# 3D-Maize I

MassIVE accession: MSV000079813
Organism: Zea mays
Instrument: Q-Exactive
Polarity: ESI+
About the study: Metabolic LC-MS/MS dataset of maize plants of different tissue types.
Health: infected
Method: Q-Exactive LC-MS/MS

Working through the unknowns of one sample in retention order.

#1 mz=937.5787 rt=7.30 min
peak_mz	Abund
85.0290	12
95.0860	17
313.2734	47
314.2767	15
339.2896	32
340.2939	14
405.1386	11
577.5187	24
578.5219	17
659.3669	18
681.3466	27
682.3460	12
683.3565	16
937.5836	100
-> By mass alone: 95.0860 C7H11+, 85.0290 C4H5O2+. No confident formula. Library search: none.

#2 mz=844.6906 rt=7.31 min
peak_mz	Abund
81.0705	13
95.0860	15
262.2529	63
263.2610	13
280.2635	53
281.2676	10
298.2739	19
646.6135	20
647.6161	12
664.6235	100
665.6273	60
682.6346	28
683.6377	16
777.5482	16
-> Tentatively the lipid HexCer 42:1;O4 (C48H93NO10, [M+H]+).
Annotated peaks: 81.0705: C6H9+; 95.0860: C7H11+; 262.2529: C18H32N+; 280.2635: C18H34NO+; 298.2739: C18H36NO2+; 646.6135: C42H80NO3+; 647.6161: C46H79O+; 664.6235: C42H82NO4+; 665.6273: C46H81O2+; 682.6346: C42H84NO5+; 683.6377: C46H83O3+

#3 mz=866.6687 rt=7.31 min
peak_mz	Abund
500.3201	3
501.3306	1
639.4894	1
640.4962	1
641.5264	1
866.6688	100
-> Ion C48H93NNaO10+, likely [M+Na]+ of C48H93NO10; structure open. A better scan would help confirm this.
Annotated peaks: 500.3201: C24H47NNaO8+; 866.6688: C48H93NNaO10+ precursor

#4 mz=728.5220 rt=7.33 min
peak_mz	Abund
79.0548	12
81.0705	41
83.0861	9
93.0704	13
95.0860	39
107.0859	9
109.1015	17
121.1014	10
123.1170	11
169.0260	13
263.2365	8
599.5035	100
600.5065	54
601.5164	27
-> Ion formula probably C40H75NO8P+.
Annotated peaks: 79.0548: C6H7+; 81.0705: C6H9+; 83.0861: C6H11+; 93.0704: C7H9+; 95.0860: C7H11+; 107.0859: C8H11+; 109.1015: C8H13+; 121.1014: C9H13+; 123.1170: C9H15+; 169.0260: C4H10O5P+; 263.2365: C18H31O+; 599.5035: C39H67O4+

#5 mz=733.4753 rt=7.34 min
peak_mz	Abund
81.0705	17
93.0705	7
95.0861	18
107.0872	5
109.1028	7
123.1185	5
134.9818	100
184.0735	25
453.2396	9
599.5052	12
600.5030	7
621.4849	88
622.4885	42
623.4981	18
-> Tentatively CCCCCC=CCC=CCCCCCCCC(=O)OCC(COP(=O)(O)OC)OC(=O)CCCCCCCC=CCC=CCCCCC or a related isomer (C40H71O8P, [M+Na]+). A better scan would help confirm this.
Ranked candidates for C40H71O8P [M+Na]+: CCCCCC=CCC=CCCCCCCCC(=O)OCC(COP(=O)(O)OC)OC(=O)CCCCCCCC=CCC=CCCCCC: 0.55; CCC=CCC=CCC=CCCCCCCCCCC(=O)OC(COC(=O)CCCCCCCC=CCCCCCC)COP(=O)(O)OC: 0.03; other: 0.42
Annotated peaks: 81.0705: C6H9+; 93.0705: C7H9+; 95.0861: C7H11+; 134.9818: CH5NaO4P+; 184.0735: C9H12O4+•; 599.5052: C39H67O4+

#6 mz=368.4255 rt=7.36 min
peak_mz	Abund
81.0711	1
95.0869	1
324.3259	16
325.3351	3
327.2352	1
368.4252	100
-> Ion formula probably C25H54N+. A better scan would help confirm this.

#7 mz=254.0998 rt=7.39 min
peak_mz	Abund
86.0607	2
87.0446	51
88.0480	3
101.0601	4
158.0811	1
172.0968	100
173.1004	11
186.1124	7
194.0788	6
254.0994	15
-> Tentatively 2-[acetyl(2-acetyloxyethyl)amino]ethyl acetate, CC(=O)OCCN(CCOC(C)=O)C(C)=O (C10H17NO5, [M+Na]+). Likely class: Carboxylic acids and derivatives.
Ranked candidates for C10H17NO5 [M+Na]+: 2-[acetyl(2-acetyloxyethyl)amino]ethyl acetate, CC(=O)OCCN(CCOC(C)=O)C(C)=O: 0.65; other: 0.35
Annotated peaks: 87.0446: C4H7O2+; 172.0968: C8H14NO3+ (loss of C2H3NaO2); 186.1124: C9H16NO3+ (loss of CHNaO2); 194.0788: C8H13NNaO3+ (loss of C2H4O2); 254.0994: C10H17NNaO5+ precursor

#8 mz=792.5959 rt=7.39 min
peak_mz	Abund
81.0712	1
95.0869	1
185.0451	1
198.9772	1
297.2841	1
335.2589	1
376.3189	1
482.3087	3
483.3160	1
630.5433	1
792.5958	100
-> Ion C44H83NNaO9+, likely [M+Na]+ of C44H83NO9; structure open.
Annotated peaks: 185.0451: C8H9O5+; 335.2589: C21H35O3+; 376.3189: C22H43NNaO2+; 482.3087: C24H45NNaO7+; 630.5433: C38H73NNaO4+; 792.5958: C44H83NNaO9+ precursor
